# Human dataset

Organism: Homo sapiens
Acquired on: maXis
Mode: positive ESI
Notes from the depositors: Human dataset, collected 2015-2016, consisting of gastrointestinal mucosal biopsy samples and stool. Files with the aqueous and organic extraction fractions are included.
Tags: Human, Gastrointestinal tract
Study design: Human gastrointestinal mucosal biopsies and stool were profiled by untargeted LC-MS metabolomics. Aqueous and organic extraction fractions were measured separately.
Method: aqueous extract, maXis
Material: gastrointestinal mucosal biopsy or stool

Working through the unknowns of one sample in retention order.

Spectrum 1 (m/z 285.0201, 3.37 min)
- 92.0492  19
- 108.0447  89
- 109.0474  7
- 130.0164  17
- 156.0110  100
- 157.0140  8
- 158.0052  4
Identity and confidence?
Likely Sulfachloropyridazine, Nc1ccc(S(=O)(=O)Nc2ccc(Cl)nn2)cc1 (C10H9ClN4O2S, [M+H]+).
Peak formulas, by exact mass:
m/z 156.0110 C6H6NO2S+ (piece *S(=O)(=O)c1ccc(N)cc1)
m/z 130.0164 C4H5ClN3+ (piece *Nc1ccc(Cl)nn1)
m/z 108.0447 C6H6NO+ (loss of C4H4ClN3OS)
m/z 92.0492 C6H6N+ (piece *c1ccc(N)cc1)
Possible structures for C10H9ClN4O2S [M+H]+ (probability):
77% Sulfachloropyridazine, Nc1ccc(S(=O)(=O)Nc2ccc(Cl)nn2)cc1
4% Sulfaclozine, Nc1ccc(S(=O)(=O)Nc2cncc(Cl)n2)cc1
19% none of these

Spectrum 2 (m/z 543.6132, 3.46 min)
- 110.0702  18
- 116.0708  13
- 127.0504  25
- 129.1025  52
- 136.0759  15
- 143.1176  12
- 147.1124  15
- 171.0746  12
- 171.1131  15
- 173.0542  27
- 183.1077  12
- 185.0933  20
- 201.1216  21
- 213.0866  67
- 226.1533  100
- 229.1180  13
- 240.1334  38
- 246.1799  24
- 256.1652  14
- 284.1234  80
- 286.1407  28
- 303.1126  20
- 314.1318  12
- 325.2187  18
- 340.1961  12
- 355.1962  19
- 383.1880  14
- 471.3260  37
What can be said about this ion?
Low-mass fragments fit 173.0542 C6H9N2O4+, 136.0759 C8H10NO+, 116.0708 C5H10NO2+. Often a marker: 136.0759 (tyrosine immonium); isomers are possible.

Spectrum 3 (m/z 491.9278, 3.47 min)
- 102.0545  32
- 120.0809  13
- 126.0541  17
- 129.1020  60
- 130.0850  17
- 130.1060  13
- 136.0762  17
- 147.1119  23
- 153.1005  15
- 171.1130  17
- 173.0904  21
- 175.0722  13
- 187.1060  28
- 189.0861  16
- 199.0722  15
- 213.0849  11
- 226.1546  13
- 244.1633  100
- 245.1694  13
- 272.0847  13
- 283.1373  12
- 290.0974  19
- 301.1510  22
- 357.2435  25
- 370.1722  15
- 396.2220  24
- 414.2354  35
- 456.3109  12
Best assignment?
Low-mass fragments fit 147.1119 C6H15N2O2+, 136.0762 C8H10NO+, 102.0545 C4H8NO2+. Often a marker: 136.0762 (tyrosine immonium); isomers are possible.

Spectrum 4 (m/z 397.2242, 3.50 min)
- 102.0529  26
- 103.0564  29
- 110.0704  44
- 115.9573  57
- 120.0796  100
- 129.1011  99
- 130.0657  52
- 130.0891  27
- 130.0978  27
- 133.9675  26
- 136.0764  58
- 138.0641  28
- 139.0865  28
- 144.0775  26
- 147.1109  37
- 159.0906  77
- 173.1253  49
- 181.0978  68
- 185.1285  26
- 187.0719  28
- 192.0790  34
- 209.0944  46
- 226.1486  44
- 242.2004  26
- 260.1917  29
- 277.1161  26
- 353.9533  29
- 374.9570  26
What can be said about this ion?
Low-mass fragments fit 136.0764 C8H10NO+, 130.0657 C9H8N+, 110.0704 C5H8N3+. Often a marker: 136.0764 (tyrosine immonium), 130.0657 (indole methylene), 110.0704 (histidine immonium); isomers are possible.

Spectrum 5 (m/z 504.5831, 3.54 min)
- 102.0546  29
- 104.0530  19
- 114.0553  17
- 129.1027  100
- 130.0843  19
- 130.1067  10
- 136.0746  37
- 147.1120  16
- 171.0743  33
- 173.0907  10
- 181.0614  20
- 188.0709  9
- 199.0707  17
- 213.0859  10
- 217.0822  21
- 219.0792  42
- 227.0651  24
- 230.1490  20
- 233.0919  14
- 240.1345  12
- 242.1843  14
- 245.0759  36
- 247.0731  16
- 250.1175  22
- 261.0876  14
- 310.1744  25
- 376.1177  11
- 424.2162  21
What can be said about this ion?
Low-mass fragments fit 147.1120 C6H15N2O2+, 114.0553 C5H8NO2+, 102.0546 C4H8NO2+.

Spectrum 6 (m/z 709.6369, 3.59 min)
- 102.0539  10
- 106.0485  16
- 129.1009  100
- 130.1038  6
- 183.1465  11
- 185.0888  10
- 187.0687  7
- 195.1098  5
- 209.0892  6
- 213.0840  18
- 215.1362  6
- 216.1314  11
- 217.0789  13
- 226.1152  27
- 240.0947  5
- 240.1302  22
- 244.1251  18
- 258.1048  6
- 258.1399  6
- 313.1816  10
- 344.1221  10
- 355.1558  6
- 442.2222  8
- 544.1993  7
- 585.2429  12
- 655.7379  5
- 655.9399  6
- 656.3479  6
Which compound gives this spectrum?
Low-mass fragments fit 106.0485 C3H8NO3+, 102.0539 C4H8NO2+.

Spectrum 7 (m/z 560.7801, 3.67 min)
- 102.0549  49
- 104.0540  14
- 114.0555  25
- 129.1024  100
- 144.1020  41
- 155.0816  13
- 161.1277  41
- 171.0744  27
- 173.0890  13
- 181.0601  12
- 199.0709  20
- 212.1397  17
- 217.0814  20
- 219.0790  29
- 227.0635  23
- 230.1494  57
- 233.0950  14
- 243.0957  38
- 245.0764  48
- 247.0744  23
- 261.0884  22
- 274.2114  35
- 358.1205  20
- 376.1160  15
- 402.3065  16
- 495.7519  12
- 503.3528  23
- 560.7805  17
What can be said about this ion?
Low-mass fragments fit 144.1020 C7H14NO2+, 114.0555 C5H8NO2+, 102.0549 C4H8NO2+.

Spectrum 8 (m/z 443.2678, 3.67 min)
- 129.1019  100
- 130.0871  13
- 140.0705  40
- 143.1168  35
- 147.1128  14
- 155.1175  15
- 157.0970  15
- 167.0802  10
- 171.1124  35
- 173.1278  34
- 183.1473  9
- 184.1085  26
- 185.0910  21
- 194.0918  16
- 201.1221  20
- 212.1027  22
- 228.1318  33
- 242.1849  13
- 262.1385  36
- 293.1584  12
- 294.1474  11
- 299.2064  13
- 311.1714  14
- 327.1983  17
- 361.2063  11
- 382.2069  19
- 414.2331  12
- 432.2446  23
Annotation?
Low-mass fragments fit 130.0871 C6H12NO2+.

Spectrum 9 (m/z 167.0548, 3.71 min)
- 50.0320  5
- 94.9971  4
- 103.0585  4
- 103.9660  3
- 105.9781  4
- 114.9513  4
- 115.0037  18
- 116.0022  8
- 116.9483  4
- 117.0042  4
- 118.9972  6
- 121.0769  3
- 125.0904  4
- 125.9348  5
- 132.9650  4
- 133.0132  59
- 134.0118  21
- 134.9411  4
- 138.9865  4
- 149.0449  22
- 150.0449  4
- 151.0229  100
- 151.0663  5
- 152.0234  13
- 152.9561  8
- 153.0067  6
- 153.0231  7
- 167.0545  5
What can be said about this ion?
Ion formula probably C5H11O6+. A better scan would help confirm this.
Peak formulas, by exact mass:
m/z 167.0545 C5H11O6+ precursor
m/z 151.0229 C4H7O6+ (loss of CH4)
m/z 149.0449 C5H9O5+ (loss of H2O)
m/z 133.0132 C4H5O5+ (loss of CH6O)
m/z 118.9972 C3H3O5+ (loss of C2H8O)
m/z 94.9971 CH3O5+ (loss of C4H8O)
Possible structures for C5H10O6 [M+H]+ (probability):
25% Xylonic acid, O=C(O)C(O)C(O)C(O)CO
3% Xylan,Birch, OC1OC(O)C(O)C(O)C1O
72% none of these

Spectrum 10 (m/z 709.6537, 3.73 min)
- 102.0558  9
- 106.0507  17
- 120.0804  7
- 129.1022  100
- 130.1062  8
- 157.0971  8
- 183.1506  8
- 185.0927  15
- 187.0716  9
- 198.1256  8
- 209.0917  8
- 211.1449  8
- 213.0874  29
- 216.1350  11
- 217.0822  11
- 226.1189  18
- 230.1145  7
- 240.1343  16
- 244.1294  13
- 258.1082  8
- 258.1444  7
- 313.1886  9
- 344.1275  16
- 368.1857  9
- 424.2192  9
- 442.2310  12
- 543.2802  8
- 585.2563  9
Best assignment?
Low-mass fragments fit 102.0558 C4H8NO2+.

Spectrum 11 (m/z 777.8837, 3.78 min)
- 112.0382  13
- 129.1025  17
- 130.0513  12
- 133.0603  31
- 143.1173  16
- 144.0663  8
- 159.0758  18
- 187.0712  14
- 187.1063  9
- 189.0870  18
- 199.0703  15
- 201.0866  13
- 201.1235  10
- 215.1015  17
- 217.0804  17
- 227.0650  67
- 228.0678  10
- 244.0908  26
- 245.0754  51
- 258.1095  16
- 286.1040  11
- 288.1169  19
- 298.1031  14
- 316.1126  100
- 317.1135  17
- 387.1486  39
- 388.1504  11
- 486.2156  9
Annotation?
Low-mass fragments fit 159.0758 C6H11N2O3+.

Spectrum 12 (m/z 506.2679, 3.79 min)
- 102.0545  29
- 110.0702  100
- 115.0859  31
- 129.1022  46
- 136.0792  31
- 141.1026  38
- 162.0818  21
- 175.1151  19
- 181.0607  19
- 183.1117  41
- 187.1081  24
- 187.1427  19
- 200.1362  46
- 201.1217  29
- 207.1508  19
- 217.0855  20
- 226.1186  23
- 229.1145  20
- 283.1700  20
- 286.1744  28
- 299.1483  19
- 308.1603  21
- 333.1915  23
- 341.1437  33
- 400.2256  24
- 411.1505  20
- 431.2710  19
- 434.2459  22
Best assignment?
Low-mass fragments fit 141.1026 C7H13N2O+, 115.0859 C5H11N2O+, 102.0545 C4H8NO2+.

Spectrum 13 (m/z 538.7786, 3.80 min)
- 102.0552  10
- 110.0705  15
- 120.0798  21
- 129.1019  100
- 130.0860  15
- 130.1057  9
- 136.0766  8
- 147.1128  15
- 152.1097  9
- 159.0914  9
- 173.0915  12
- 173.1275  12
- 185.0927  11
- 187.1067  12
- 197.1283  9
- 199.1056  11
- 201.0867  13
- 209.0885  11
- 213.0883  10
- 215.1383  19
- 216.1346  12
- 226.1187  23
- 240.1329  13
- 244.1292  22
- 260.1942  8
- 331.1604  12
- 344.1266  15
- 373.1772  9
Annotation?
Low-mass fragments fit 110.0705 C5H8N3+, 102.0552 C4H8NO2+.

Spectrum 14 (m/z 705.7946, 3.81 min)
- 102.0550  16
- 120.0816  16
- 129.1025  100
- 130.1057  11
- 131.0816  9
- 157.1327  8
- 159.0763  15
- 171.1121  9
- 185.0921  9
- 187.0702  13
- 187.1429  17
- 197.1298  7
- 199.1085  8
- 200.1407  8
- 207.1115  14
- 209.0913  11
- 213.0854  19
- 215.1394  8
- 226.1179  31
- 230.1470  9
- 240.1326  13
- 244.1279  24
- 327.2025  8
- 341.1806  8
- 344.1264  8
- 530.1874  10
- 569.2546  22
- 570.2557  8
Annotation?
Low-mass fragments fit 102.0550 C4H8NO2+.

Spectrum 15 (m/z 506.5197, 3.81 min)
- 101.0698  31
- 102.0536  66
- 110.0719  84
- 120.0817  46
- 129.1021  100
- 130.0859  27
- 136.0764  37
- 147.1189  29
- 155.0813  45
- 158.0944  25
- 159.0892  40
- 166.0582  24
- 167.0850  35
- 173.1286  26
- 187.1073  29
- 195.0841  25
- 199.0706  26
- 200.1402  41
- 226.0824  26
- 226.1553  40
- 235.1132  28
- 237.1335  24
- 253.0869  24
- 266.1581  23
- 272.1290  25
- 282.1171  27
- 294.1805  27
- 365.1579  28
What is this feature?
Low-mass fragments fit 136.0764 C8H10NO+, 102.0536 C4H8NO2+, 101.0698 C4H9N2O+. Often a marker: 136.0764 (tyrosine immonium); isomers are possible.

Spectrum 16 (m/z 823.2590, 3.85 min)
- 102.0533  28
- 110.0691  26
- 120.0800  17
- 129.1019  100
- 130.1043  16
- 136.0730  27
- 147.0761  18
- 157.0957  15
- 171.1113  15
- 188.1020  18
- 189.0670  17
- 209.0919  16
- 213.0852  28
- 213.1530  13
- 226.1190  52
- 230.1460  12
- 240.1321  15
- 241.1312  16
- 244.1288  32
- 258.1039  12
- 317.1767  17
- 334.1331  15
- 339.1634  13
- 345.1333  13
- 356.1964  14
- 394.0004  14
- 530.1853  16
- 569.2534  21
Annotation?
Not annotated.

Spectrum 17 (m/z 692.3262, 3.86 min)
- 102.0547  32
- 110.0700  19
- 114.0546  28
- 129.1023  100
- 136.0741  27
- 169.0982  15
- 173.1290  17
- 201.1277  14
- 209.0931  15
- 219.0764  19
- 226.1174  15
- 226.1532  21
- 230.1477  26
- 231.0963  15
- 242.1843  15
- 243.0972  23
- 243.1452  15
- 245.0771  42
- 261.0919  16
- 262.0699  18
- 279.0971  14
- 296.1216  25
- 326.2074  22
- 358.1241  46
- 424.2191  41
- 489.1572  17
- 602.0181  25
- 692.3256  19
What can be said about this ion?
Low-mass fragments fit 114.0546 C5H8NO2+, 102.0547 C4H8NO2+.

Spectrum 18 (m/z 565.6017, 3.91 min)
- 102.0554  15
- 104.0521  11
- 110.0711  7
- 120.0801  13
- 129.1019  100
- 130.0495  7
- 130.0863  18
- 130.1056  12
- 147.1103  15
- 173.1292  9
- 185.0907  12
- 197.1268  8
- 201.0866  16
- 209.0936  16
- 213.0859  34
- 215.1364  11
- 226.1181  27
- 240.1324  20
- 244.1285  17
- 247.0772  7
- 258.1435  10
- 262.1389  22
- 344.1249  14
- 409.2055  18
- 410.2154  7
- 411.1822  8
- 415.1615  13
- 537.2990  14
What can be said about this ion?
Low-mass fragments fit 130.0495 C5H8NO3+, 102.0554 C4H8NO2+.

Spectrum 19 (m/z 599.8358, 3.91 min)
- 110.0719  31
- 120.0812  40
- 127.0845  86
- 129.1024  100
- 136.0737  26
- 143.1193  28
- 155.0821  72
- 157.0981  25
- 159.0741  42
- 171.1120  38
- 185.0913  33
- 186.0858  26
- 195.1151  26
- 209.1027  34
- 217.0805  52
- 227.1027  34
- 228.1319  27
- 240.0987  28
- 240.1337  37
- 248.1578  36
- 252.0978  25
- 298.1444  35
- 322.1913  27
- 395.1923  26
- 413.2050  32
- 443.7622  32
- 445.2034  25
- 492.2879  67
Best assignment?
No confident match or formula.
